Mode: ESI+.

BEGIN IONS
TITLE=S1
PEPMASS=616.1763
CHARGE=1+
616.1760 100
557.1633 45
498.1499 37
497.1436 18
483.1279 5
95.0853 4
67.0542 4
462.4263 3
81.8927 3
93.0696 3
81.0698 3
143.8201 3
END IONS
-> Small ions: 95.0853 C7H11+, 93.0696 C7H9+, 81.0698 C6H9+, 67.0542 C5H7+. Formula: undetermined. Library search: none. Eluted at 8.2 min.

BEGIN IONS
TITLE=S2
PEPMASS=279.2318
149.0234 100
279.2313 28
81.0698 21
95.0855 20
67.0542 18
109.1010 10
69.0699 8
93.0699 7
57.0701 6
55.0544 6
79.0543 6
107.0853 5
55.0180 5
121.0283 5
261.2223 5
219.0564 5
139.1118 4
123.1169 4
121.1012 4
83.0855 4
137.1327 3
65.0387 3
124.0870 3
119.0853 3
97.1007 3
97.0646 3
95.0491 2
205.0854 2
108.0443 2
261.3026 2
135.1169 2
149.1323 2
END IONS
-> Ion formula C18H31O2+; adduct and structure open. May be an in-source fragment. Eluted at 8.2 min.

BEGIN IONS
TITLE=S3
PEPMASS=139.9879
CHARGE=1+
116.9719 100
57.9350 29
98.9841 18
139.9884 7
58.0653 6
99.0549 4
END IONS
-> Likely inorganic or metal-containing ion. Eluted at 8.2 min.

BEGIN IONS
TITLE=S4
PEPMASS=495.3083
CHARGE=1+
98.9841 100 H4O4P+
155.0103 79 C3H8O5P+
173.0206 19 C3H10O6P+
229.0470 15 C6H14O7P+
95.0854 13 C7H11+
81.0698 13 C6H9+
57.0337 10 C3H5O+
67.0543 8 C5H7+
69.0699 8 C5H9+
83.0855 5 C6H11+
109.1012 5 C8H13+
97.1012 5 C7H13+
55.0543 4
116.9948 4
75.0439 3
57.0700 3
259.1223 3
305.2823 2
END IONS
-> C24H48O8P+; most likely C24H47O8P as [M+H]+. No structure assigned. Likely class: Glycerophospholipids. Eluted at 8.2 min.

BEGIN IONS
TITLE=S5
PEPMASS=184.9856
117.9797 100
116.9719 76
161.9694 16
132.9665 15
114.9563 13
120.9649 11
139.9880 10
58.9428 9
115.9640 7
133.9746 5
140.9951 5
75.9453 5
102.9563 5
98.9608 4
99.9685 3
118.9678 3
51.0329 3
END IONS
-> Likely inorganic or metal-containing ion. Eluted at 8.2 min.

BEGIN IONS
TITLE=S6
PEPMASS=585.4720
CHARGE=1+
279.2319 100 C18H31O2+
95.0855 99 C7H11+
81.0699 95 C6H9+
67.0543 64 C5H7+
297.2415 63 C18H33O3+
109.1014 42 C8H13+
69.0698 42 C5H9+
567.4604 28 C34H63O6+ (loss of H2O)
79.0542 28 C6H7+
93.0699 27 C7H9+
121.1012 27 C9H13+
135.1167 27 C10H15+
97.1011 24 C7H13+
107.0854 23 C8H11+
123.1169 22 C9H15+
55.0545 22 C4H7+
83.0854 20 C6H11+
261.2216 20 C18H29O+
253.2156 19 C16H29O2+
147.1172 18 C11H15+
105.0696 15 C8H9+
119.0855 13 C9H11+
133.1009 13 C10H13+
97.0645 12 C6H9O+
91.0643 10
111.0804 8 C7H11O+
151.1109 8 C10H15O+
179.1431 8 C12H19O+
111.1167 8 C8H15+
145.1013 8 C11H13+
57.0700 8 C4H9+
161.1316 8 C12H17+
315.2523 8 C18H35O4+
394.7301 8
85.0650 7 C5H9O+
131.0858 7 C10H11+
END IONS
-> Tentative composition C34H65O7+. Eluted at 8.2 min.

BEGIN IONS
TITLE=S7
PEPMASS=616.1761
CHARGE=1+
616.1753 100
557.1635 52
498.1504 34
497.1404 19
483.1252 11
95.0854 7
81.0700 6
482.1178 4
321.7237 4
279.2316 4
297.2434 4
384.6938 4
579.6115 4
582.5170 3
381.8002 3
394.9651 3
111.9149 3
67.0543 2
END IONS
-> Small ions: 95.0854 C7H11+, 81.0700 C6H9+. Tentative formulas, best first: C24H36NNaO14P+, score 0.40. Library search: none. Eluted at 8.2 min.

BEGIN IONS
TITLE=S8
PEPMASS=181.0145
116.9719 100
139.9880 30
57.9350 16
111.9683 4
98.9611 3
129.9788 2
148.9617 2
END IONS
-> Likely inorganic or metal-containing ion. Eluted at 8.2 min.

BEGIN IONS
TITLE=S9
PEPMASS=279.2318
149.0234 100
67.0543 54 C5H7+
81.0699 52 C6H9+
279.2312 47 C18H31O2+ (precursor)
95.0855 46 C7H11+
109.1010 28 C8H13+
93.0698 15 C7H9+
79.0541 12 C6H7+
107.0855 12 C8H11+
69.0700 11 C5H9+
219.0569 11
55.0544 10 C4H7+
123.1168 9 C9H15+
261.2219 9 C18H29O+ (loss of H2O)
121.1012 8 C9H13+
137.1328 7 C10H17+
57.0701 6 C4H9+
55.0182 6 C3H3O+
105.0699 6 C8H9+
135.1171 6 C10H15+
204.0435 5
139.1115 5 C9H15O+
108.0443 5
83.0488 5 C5H7O+
124.0866 5
95.0490 4 C6H7O+
133.1008 4 C10H13+
263.7565 4
83.0850 4
97.0649 4
125.8999 4
85.0650 4
END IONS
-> Ion formula C18H31O2+; adduct and structure open. Likely class: Fatty Acyls. May be an in-source fragment. Eluted at 8.2 min.

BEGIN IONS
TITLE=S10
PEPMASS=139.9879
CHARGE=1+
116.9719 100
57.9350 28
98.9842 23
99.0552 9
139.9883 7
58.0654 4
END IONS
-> Likely inorganic or metal-containing ion. Eluted at 8.2 min.

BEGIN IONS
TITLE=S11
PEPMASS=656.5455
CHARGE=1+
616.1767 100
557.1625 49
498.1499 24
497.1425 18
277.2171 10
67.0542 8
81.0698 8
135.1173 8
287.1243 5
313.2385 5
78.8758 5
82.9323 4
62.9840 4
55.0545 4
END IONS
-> Small ions: 135.1173 C10H15+, 81.0698 C6H9+, 67.0542 C5H7+. Formula: undetermined. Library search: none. Eluted at 8.3 min.

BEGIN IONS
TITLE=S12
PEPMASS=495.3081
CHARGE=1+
98.9841 100 H4O4P+
155.0104 93 C3H8O5P+
173.0208 23 C3H10O6P+
229.0467 18 C6H14O7P+
81.0698 14 C6H9+
95.0855 13 C7H11+
67.0542 11 C5H7+
57.0338 10 C3H5O+
55.0544 8 C4H7+
97.1011 7 C7H13+
83.0854 7 C6H11+
69.0698 6 C5H9+
75.0440 6 C3H7O2+
109.1011 5 C8H13+
161.8113 3
57.0699 2
112.1117 2
79.0541 2
58.0653 2
END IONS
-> C24H48O8P+; most likely C24H47O8P as [M+H]+. No structure assigned. Likely class: Glycerophospholipids. Eluted at 8.3 min.

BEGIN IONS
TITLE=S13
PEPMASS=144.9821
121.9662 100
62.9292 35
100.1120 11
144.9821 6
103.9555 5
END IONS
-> Likely inorganic or metal-containing ion. Eluted at 8.3 min.

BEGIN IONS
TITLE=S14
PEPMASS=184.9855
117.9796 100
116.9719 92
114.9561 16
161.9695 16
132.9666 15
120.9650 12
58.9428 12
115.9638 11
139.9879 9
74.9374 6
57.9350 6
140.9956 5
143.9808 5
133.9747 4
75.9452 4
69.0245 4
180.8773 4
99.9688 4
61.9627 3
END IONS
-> Likely inorganic or metal-containing ion. Eluted at 8.3 min.

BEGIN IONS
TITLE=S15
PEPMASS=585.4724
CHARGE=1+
95.0855 100 C7H11+
279.2315 91 C18H31O2+
81.0698 84 C6H9+
297.2424 69 C18H33O3+
67.0543 68 C5H7+
109.1012 47 C8H13+
69.0699 34 C5H9+
55.0544 25 C4H7+
261.2209 24 C18H29O+
107.0854 24 C8H11+
123.1165 24 C9H15+
83.0854 24 C6H11+
135.1170 23 C10H15+
79.0542 23 C6H7+
121.1012 22 C9H13+
93.0698 22 C7H9+
97.1012 20 C7H13+
567.4596 19 C34H63O6+ (loss of H2O)
119.0855 18 C9H11+
133.1011 18 C10H13+
91.0541 13 C7H7+
137.1324 13 C10H17+
147.1166 13 C11H15+
315.2527 13 C18H35O4+
85.0649 12 C5H9O+
161.1326 12 C12H17+
91.0596 11
217.1944 11 C16H25+
149.1326 10 C11H17+
151.1114 9 C10H15O+
243.2105 9 C18H27+
253.2157 9 C16H29O2+
125.0958 8 C8H13O+
271.2263 8 C16H31O3+
57.0702 8 C4H9+
97.0647 7 C6H9O+
END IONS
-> Tentative composition C34H65O7+. Eluted at 8.3 min.

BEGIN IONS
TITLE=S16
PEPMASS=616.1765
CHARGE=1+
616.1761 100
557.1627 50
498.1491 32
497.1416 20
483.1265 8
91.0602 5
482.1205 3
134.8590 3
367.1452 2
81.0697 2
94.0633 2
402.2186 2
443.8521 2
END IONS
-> Tentative formulas, best first: C24H36NNaO14P+, score 0.36. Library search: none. Eluted at 8.3 min.

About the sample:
Sample origin: Mus musculus
MS platform: Q Exactive
Sample: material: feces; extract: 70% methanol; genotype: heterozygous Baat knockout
Title: BAAT knockout mouse metabolome
